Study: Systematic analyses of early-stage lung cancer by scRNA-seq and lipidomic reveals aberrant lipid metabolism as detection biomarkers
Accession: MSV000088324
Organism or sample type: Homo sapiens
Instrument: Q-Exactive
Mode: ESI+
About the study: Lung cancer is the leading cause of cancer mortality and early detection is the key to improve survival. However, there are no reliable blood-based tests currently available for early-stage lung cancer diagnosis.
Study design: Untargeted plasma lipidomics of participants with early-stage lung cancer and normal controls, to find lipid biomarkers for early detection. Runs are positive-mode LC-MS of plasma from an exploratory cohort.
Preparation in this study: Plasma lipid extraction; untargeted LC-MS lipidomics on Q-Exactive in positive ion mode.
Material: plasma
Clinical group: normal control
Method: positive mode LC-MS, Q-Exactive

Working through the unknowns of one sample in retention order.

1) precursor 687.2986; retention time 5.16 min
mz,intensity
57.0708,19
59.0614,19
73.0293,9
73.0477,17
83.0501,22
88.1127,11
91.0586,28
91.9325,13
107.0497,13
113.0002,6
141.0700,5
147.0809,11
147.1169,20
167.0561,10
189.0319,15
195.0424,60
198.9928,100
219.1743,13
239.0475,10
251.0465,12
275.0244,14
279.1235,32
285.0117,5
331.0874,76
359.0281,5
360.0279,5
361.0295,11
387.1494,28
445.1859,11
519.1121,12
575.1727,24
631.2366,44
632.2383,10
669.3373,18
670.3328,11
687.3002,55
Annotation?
Neutral losses: C4H8 to 631.2366. Low-mass fragments fit 88.1127 C5H14N+, 73.0293 C3H5O2+, 59.0614 C2H7N2+, 57.0708 C4H9+.

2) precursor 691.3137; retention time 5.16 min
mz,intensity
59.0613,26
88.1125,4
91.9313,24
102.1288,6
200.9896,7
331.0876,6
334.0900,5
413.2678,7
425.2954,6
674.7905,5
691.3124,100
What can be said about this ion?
Tentative composition C34H54NaO9P2+. This ion alone may not settle the call.

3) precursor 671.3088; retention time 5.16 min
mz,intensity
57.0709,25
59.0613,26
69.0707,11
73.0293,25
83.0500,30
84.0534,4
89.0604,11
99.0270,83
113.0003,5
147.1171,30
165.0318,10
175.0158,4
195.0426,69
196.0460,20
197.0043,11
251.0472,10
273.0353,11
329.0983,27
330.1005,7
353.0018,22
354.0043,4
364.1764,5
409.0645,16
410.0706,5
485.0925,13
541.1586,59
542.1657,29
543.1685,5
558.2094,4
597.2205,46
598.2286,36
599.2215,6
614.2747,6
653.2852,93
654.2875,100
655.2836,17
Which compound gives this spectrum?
Tentative composition C37H43N4O8+. This spectrum alone may not be enough to confirm it. Confidence 0.51.
Fragment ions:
  57.0709 = C4H9+
  59.0613 = C2H7N2+
  69.0707 = C5H9+
  73.0293 = C3H5O2+
  83.0500 = C5H7O+
  113.0003 = C3HN2O3+
  147.1171 = C11H15+
  165.0318 = C7H5N2O3+
  195.0426 = C8H7N2O4+
  197.0043 = C3H5N2O8+
  558.2094 = C34H28N3O5+
  599.2215 = C32H31N4O8+ loss of C5H12
  614.2747 = C36H40NO8+ loss of CH3N3
  654.2875 = C37H40N3O8+ loss of NH3
  655.2836 = C36H39N4O8+ loss of CH4

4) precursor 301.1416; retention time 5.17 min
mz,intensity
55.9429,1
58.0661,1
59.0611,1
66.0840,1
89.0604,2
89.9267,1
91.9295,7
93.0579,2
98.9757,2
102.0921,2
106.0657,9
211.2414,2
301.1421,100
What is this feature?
Low-mass fragments fit 106.0657 C7H8N+, 89.0604 C4H9O2+, 59.0611 C2H7N2+, 58.0661 C3H8N+. Possible markers: 89.0604 (polyethylene glycol unit).

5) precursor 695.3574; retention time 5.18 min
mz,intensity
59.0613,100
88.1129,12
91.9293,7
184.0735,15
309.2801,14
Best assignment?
Tentative composition C35H57N2O8P2+. This ion alone may not settle the call. Confidence 0.68.
Fragment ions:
  59.0613 = C2H7N2+
  88.1129 = C5H14N+
  309.2801 = C20H37O2+

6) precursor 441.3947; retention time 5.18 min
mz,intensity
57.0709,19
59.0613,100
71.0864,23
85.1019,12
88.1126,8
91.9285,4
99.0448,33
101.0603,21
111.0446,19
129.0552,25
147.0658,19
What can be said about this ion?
C27H53O4+; most likely C27H52O4 as [M+H]+. No structure assigned. Class: Fatty Acyls. Confidence 0.89.
Ranked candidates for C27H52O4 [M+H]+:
  CCCCCCCCCCCCCOC(=O)CCCCC(=O)OCCCCCCCC (in silico) 0.14
  not listed 0.86
Fragment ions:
  57.0709 = C4H9+
  71.0864 = C5H11+
  85.1019 = C6H13+
  99.0448 = C5H7O2+
  101.0603 = C5H9O2+
  111.0446 = C6H7O2+
  129.0552 = C6H9O3+
  147.0658 = C6H11O4+

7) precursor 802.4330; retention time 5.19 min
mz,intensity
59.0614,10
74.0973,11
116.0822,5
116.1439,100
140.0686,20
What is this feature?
Low-mass fragments fit 116.1439 C7H18N+, 74.0973 C4H12N+, 59.0614 C2H7N2+.

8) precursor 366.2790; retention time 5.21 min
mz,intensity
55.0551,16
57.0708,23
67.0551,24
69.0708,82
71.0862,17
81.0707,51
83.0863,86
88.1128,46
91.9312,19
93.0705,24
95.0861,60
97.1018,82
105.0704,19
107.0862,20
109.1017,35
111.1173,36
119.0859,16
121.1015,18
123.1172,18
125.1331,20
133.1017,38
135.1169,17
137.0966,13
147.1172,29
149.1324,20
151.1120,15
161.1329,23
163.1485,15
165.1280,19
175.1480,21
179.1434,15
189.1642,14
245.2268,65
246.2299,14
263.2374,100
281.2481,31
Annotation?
Tentative composition C19H41ClNO3+. This ion alone may not settle the call. Confidence 0.89.
Fragment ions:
  55.0551 = C4H7+
  57.0708 = C4H9+
  67.0551 = C5H7+
  69.0708 = C5H9+
  71.0862 = C5H11+
  81.0707 = C6H9+
  83.0863 = C6H11+
  93.0705 = C7H9+
  95.0861 = C7H11+
  97.1018 = C7H13+
  105.0704 = C8H9+
  107.0862 = C8H11+
  109.1017 = C8H13+
  111.1173 = C8H15+
  119.0859 = C9H11+
  121.1015 = C9H13+
  123.1172 = C9H15+
  125.1331 = C9H17+
  133.1017 = C10H13+
  135.1169 = C10H15+
  137.0966 = C9H13O+
  147.1172 = C11H15+
  149.1324 = C11H17+
  151.1120 = C10H15O+
  161.1329 = C12H17+
  163.1485 = C12H19+
  165.1280 = C11H17O+
  175.1480 = C13H19+
  179.1434 = C12H19O+
  189.1642 = C14H21+
